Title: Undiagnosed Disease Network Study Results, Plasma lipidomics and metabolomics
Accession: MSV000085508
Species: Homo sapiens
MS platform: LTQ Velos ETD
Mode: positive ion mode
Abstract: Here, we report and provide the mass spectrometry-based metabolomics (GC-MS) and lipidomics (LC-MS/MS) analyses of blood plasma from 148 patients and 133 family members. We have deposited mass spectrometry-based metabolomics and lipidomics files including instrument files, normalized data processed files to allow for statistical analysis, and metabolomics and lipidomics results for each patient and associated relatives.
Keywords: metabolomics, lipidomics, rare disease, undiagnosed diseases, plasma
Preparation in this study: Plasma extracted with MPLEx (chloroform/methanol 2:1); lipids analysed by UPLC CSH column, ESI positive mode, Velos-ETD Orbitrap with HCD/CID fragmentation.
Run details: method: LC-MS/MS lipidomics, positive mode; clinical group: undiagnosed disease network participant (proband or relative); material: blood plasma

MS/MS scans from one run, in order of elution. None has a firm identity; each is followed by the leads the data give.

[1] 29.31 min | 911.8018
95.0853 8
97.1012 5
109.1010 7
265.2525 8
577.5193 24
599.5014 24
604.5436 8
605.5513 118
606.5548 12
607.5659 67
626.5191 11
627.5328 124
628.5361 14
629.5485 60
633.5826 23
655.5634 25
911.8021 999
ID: Likely formula C57H108O6 ([M+Na]+, ion C57H108NaO6+). Class: Glycerolipids.
Annotated peaks: 95.0853: C7H11+ | 97.1012: C7H13+ | 109.1010: C8H13+ | 265.2525: C18H33O+ | 577.5193: C37H69O4+ | 599.5014: C37H68NaO4+ | 605.5513: C39H73O4+ | 627.5328: C39H72NaO4+ | 633.5826: C41H77O4+ | 655.5634: C41H76NaO4+ | 911.8021: precursor

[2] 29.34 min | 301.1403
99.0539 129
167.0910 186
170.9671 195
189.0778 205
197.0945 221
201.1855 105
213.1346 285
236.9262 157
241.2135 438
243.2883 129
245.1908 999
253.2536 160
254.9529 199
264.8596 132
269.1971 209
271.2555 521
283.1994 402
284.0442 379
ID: Best ion formula, uncertain: C16H22NaO4+. A better scan would help confirm this. Much of the strong signal is not assigned to this ion.

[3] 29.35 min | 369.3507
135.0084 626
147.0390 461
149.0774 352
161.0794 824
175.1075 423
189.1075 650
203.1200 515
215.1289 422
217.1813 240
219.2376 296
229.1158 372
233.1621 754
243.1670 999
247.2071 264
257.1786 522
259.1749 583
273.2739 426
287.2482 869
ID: The ion is C27H45+. A better scan would help confirm this. Much of the strong signal is not assigned to this ion.

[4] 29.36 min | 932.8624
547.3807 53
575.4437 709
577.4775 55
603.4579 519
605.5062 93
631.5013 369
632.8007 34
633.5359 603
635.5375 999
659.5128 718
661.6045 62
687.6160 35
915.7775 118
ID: Best ion formula, uncertain: C59H114NO6+. Much of the strong signal is not assigned to this ion.

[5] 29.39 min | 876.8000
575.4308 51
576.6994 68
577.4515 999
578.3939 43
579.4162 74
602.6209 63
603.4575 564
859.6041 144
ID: Best ion formula, uncertain: C55H106NO6+. A better scan would help confirm this. Much of the strong signal is not assigned to this ion.

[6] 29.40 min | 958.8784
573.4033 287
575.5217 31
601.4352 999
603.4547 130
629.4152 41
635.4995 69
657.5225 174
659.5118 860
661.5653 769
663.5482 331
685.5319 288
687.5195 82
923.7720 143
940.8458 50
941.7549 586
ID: Best ion formula, uncertain: C61H116NO6+. Much of the strong signal is not assigned to this ion.

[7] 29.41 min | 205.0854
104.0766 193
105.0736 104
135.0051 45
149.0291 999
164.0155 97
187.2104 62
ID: Best ion formula, uncertain: C12H13O3+. A better scan would help confirm this. Much of the strong signal is not assigned to this ion.

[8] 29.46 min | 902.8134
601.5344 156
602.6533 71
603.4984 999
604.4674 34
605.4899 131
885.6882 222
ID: Best ion formula, uncertain: C57H108NO6+.
Annotated peaks: 603.4984: C38H67O5+
